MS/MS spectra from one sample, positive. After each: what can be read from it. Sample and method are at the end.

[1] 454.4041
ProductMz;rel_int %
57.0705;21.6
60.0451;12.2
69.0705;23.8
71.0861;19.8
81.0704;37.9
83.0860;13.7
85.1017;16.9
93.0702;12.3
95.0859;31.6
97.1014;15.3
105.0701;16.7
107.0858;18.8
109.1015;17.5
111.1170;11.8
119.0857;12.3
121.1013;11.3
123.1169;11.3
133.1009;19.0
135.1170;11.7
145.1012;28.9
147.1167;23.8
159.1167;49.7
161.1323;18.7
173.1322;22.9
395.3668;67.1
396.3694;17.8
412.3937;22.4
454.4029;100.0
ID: Neutral losses: C2H2O to 412.3937. Tentative formulas, best first: C31H52NO+ 0.86. The first would be C31H51NO as [M+H]+. Under C31H52NO+: assigned ions: 412.3937 C29H50N+, 395.3668 C29H47+, 161.1323 C12H17+, 119.0857 C9H11+, 111.1170 C8H15+, 109.1015 C8H13+, 107.0858 C8H11+, 105.0701 C8H9+, 97.1014 C7H13+, 95.0859 C7H11+, 93.0702 C7H9+, 85.1017 C6H13+, 83.0860 C6H11+, 81.0704 C6H9+, 71.0861 C5H11+, 69.0705 C5H9+, 60.0451 C2H6NO+, 57.0705 C4H9+. Observed at 766 s.

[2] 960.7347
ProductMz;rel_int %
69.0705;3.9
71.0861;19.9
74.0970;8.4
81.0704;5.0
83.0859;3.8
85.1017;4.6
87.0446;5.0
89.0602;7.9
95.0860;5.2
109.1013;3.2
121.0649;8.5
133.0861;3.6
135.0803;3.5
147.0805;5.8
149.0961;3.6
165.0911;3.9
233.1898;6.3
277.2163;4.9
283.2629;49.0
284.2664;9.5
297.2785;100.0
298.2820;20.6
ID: Fragments with one fitting formula: 121.0649 C8H9O+, 95.0860 C7H11+, 89.0602 C4H9O2+, 87.0446 C4H7O2+. Observed at 767 s.

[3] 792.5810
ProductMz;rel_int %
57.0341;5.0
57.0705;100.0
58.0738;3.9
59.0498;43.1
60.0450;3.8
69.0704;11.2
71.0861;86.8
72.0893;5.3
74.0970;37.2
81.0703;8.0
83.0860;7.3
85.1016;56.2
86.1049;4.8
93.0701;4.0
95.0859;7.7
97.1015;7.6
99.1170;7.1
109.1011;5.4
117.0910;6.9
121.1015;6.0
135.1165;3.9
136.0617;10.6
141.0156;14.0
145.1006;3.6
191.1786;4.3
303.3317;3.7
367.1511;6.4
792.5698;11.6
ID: Fragments with one fitting formula: 117.0910 C6H13O2+, 109.1011 C8H13+, 99.1170 C7H15+, 97.1015 C7H13+, 95.0859 C7H11+, 85.1016 C6H13+, 83.0860 C6H11+, 81.0703 C6H9+, 74.0970 C4H12N+, 71.0861 C5H11+, 69.0704 C5H9+. Observed at 765 s.

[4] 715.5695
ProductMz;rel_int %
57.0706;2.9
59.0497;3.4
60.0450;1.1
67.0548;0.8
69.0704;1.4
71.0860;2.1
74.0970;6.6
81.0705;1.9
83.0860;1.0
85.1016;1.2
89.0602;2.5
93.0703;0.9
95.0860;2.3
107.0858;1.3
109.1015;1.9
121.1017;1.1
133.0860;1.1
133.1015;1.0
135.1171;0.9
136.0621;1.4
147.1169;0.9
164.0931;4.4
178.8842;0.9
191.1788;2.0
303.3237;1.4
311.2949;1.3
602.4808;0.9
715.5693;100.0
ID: Fragments with one fitting formula: 164.0931 C7H10N5+, 109.1015 C8H13+, 107.0858 C8H11+, 95.0860 C7H11+, 93.0703 C7H9+, 89.0602 C4H9O2+, 85.1016 C6H13+, 83.0860 C6H11+, 71.0860 C5H11+, 69.0704 C5H9+, 67.0548 C5H7+. Observed at 762 s.

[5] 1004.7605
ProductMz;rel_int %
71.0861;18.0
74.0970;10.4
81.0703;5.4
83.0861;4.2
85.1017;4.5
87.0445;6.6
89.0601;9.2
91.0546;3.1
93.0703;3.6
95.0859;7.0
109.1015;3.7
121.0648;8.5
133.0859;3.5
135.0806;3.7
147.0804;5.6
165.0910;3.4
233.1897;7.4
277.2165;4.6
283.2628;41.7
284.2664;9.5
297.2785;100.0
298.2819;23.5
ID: Fragments with one fitting formula: 121.0648 C8H9O+, 95.0859 C7H11+, 89.0601 C4H9O2+, 87.0445 C4H7O2+, 81.0703 C6H9+, 74.0970 C4H12N+. Observed at 762 s.

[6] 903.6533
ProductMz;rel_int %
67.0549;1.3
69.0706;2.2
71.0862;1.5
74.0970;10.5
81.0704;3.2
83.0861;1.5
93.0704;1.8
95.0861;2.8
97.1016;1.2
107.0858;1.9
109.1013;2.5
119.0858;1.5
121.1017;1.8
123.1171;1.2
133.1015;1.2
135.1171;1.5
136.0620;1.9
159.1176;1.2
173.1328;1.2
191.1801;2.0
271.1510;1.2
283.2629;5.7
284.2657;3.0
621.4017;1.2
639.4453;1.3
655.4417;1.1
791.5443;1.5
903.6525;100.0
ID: Fragments with one fitting formula: 119.0858 C9H11+, 109.1013 C8H13+, 107.0858 C8H11+, 97.1016 C7H13+, 95.0861 C7H11+, 93.0704 C7H9+, 83.0861 C6H11+, 81.0704 C6H9+. Observed at 761 s.

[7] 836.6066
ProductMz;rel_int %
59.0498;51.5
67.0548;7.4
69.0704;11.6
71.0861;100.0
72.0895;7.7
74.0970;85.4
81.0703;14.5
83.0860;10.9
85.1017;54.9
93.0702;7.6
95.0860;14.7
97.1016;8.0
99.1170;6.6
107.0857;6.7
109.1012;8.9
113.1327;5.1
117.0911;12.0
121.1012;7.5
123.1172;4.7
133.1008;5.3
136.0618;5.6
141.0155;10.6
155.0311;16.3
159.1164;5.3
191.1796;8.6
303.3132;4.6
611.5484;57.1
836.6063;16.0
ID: Fragments with one fitting formula: 117.0911 C6H13O2+, 113.1327 C8H17+, 109.1012 C8H13+, 107.0857 C8H11+, 99.1170 C7H15+, 97.1016 C7H13+, 95.0860 C7H11+, 93.0702 C7H9+, 85.1017 C6H13+, 83.0860 C6H11+, 81.0703 C6H9+, 69.0704 C5H9+. Observed at 765 s.

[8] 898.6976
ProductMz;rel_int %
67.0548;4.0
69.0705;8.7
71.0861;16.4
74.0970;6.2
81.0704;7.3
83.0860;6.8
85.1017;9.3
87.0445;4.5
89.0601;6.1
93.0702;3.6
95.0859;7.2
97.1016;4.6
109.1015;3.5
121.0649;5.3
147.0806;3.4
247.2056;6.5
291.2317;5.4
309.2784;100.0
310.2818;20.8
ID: Fragments with one fitting formula: 121.0649 C8H9O+, 95.0859 C7H11+, 89.0601 C4H9O2+, 85.1017 C6H13+, 83.0860 C6H11+, 81.0704 C6H9+, 74.0970 C4H12N+. Observed at 767 s.

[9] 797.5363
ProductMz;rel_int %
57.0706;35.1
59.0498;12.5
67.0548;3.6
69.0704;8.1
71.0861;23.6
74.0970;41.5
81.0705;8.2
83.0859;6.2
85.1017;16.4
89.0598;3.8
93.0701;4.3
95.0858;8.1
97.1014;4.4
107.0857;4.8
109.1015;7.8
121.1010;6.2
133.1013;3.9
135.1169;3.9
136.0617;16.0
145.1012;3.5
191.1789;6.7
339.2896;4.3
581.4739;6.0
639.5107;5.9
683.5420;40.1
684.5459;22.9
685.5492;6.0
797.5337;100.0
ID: Fragments with one fitting formula: 109.1015 C8H13+, 107.0857 C8H11+, 97.1014 C7H13+, 95.0858 C7H11+, 93.0701 C7H9+, 89.0598 C4H9O2+, 85.1017 C6H13+, 83.0859 C6H11+, 74.0970 C4H12N+, 71.0861 C5H11+, 69.0704 C5H9+, 67.0548 C5H7+. Observed at 764 s.

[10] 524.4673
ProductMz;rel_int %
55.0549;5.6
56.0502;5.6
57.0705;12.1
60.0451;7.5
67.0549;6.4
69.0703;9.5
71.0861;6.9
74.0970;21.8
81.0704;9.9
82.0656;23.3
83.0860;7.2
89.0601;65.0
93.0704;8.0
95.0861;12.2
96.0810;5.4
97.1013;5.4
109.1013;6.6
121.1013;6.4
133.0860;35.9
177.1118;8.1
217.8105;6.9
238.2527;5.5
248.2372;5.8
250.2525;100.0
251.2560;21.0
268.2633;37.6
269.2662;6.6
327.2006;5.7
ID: Probably Cer 32:2;O3, C32H61NO4, as [M+H]+. Observed at 763 s.
Assigned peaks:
  m/z 268.2633 C17H34NO+
  m/z 250.2525 C17H32N+
  m/z 248.2372 C17H30N+
  m/z 238.2527 C16H32N+
  m/z 109.1013 C8H13+
  m/z 97.1013 C7H13+
  m/z 96.0810 C6H10N+
  m/z 95.0861 C7H11+
  m/z 93.0704 C7H9+
  m/z 83.0860 C6H11+
  m/z 82.0656 C5H8N+
  m/z 81.0704 C6H9+
  m/z 74.0970 C4H12N+
  m/z 71.0861 C5H11+
  m/z 69.0703 C5H9+
  m/z 67.0549 C5H7+
  m/z 60.0451 C2H6NO+
  m/z 57.0705 C4H9+
  m/z 56.0502 C3H6N+
  m/z 55.0549 C4H7+

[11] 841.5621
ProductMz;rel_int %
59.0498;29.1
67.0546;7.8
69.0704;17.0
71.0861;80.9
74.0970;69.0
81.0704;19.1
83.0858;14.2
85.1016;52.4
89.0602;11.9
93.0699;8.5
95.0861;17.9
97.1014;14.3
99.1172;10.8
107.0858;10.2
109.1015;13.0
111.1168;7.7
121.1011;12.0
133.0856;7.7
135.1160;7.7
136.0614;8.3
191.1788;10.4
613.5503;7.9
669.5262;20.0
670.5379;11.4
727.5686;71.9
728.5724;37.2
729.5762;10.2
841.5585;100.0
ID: Fragments with one fitting formula: 111.1168 C8H15+, 109.1015 C8H13+, 107.0858 C8H11+, 99.1172 C7H15+, 97.1014 C7H13+, 95.0861 C7H11+, 93.0699 C7H9+, 89.0602 C4H9O2+, 85.1016 C6H13+, 83.0858 C6H11+, 81.0704 C6H9+, 74.0970 C4H12N+, 71.0861 C5H11+, 69.0704 C5H9+, 67.0546 C5H7+. Observed at 765 s.

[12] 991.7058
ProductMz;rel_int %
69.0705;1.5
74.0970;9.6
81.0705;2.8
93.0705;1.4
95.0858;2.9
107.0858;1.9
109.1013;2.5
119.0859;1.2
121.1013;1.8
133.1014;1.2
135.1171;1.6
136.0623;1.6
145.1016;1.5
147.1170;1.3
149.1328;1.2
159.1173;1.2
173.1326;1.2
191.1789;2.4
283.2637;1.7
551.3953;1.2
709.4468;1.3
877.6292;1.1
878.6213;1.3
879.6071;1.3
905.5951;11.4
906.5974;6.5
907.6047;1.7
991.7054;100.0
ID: Fragments with one fitting formula: 149.1328 C11H17+, 119.0859 C9H11+, 109.1013 C8H13+, 107.0858 C8H11+, 95.0858 C7H11+. Observed at 761 s.

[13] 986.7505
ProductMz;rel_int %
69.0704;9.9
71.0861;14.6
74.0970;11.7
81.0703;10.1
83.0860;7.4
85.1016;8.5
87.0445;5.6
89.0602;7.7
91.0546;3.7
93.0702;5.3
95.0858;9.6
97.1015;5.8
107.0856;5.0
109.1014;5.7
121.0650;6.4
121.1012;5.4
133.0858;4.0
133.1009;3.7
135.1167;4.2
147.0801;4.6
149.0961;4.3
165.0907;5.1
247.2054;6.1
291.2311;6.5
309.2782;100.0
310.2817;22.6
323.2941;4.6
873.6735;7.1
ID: Best ion formula, uncertain: C55H104NO13+. Observed at 765 s.
Assigned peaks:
  m/z 323.2941 C21H39O2+
  m/z 309.2782 C20H37O2+
  m/z 247.2054 C17H27O+
  m/z 165.0907 C10H13O2+
  m/z 149.0961 C10H13O+
  m/z 147.0801 C10H11O+
  m/z 121.0650 C8H9O+
  m/z 109.1014 C8H13+
  m/z 107.0856 C8H11+
  m/z 97.1015 C7H13+
  m/z 95.0858 C7H11+
  m/z 93.0702 C7H9+
  m/z 87.0445 C4H7O2+
  m/z 85.1016 C6H13+
  m/z 83.0860 C6H11+
  m/z 81.0703 C6H9+
  m/z 71.0861 C5H11+
  m/z 69.0704 C5H9+
Candidates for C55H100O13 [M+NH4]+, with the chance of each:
  CCCCCCCCC=CCCCCCCCC(=O)OCCOCCOCCOCCOCCOCCOCCOCCOCCOCCOCCOc1ccc(CCCCCCCCC)cc1 (in silico), p=17%
  not listed, p=83%

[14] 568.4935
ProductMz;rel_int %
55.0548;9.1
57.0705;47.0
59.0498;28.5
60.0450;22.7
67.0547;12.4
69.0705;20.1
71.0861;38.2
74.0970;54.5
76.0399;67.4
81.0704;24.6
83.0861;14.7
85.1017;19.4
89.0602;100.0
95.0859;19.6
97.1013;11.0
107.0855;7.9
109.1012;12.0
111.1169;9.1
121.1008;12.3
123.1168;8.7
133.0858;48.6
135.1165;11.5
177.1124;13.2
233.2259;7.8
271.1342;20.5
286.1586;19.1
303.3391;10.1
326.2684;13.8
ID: C34H66NO5+; most likely C34H65NO5 as [M+H]+. No structure assigned. This scan alone may not settle the call. Observed at 766 s.
Assigned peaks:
  m/z 233.2259 C17H29+
  m/z 111.1169 C8H15+
  m/z 109.1012 C8H13+
  m/z 107.0855 C8H11+
  m/z 97.1013 C7H13+
  m/z 95.0859 C7H11+
  m/z 85.1017 C6H13+
  m/z 83.0861 C6H11+
  m/z 81.0704 C6H9+
  m/z 76.0399 C2H6NO2+
  m/z 74.0970 C4H12N+
  m/z 71.0861 C5H11+
  m/z 69.0705 C5H9+
  m/z 67.0547 C5H7+
  m/z 60.0450 C2H6NO+
  m/z 59.0498 C3H7O+
  m/z 57.0705 C4H9+
  m/z 55.0548 C4H7+
Candidates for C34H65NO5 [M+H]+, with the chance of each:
  CC(C)CCCCCCCCCCCC(=O)OC(CCCCCCCCCCCC(C)C)CC(=O)NCC(=O)O, p=39%
  not listed, p=61%

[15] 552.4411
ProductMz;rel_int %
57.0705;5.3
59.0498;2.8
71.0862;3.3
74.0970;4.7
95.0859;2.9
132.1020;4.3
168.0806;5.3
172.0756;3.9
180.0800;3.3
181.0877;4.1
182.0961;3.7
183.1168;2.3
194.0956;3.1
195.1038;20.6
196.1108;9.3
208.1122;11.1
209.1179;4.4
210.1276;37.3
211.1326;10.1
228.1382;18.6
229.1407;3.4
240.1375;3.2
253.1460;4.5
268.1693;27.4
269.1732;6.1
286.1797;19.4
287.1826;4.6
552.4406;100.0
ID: Fragments with one fitting formula: 172.0756 C11H10NO+, 132.1020 C6H14NO2+, 95.0859 C7H11+. Observed at 764 s.

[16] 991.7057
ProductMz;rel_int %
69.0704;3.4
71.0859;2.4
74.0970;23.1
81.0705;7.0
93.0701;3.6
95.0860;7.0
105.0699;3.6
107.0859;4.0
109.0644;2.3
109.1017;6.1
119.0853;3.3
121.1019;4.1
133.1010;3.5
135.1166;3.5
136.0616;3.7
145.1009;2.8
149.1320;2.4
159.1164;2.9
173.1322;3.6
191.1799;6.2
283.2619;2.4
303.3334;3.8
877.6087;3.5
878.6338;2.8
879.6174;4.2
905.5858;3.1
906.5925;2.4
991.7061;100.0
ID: Fragments with one fitting formula: 119.0853 C9H11+, 109.1017 C8H13+, 107.0859 C8H11+, 105.0699 C8H9+, 95.0860 C7H11+, 93.0701 C7H9+, 71.0859 C5H11+, 69.0704 C5H9+. Observed at 767 s.

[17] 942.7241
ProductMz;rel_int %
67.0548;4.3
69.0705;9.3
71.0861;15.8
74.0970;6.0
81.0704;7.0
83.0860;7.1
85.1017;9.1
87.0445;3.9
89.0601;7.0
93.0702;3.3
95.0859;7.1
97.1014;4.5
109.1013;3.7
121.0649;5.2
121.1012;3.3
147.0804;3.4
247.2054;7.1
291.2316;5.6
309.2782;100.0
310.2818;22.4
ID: Fragments with one fitting formula: 121.0649 C8H9O+, 95.0859 C7H11+, 89.0601 C4H9O2+, 85.1017 C6H13+, 83.0860 C6H11+, 81.0704 C6H9+. Observed at 762 s.

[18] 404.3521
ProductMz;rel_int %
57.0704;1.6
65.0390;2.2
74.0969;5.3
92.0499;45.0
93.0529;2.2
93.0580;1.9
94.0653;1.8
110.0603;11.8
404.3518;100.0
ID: Tentatively pyridin-3-ylmethyl icosanoate, CCCCCCCCCCCCCCCCCCCC(=O)OCc1cccnc1 or a related isomer (C26H45NO2, [M+H]+). Observed at 764 s.
Assigned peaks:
  m/z 404.3518 C26H46NO2+ precursor
  m/z 110.0603 C6H8NO+
  m/z 94.0653 C6H8N+
  m/z 92.0499 C6H6N+
  m/z 74.0969 C4H12N+
  m/z 65.0390 C5H5+
Candidates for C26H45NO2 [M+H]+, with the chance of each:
  pyridin-3-ylmethyl icosanoate, CCCCCCCCCCCCCCCCCCCC(=O)OCc1cccnc1, p=28%
  not listed, p=72%

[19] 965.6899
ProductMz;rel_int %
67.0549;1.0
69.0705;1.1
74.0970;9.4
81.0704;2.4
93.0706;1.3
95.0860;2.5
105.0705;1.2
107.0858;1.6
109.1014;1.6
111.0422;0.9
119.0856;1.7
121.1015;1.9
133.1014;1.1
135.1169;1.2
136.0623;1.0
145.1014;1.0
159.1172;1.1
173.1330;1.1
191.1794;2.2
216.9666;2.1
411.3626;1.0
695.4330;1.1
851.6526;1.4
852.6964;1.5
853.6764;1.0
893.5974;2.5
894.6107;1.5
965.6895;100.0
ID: Fragments with one fitting formula: 119.0856 C9H11+, 109.1014 C8H13+, 107.0858 C8H11+, 95.0860 C7H11+, 81.0704 C6H9+. Observed at 766 s.

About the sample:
Source given for the study: environmental samples
Mass spectrometer: Q Exactive HF
Preparation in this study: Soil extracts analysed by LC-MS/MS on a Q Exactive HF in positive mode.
Method: positive mode LC-MS/MS, Q Exactive HF
Setting: forest
Material: forest soil
Title: Tuebingen Forest Soil Meta-Metabolome
Repository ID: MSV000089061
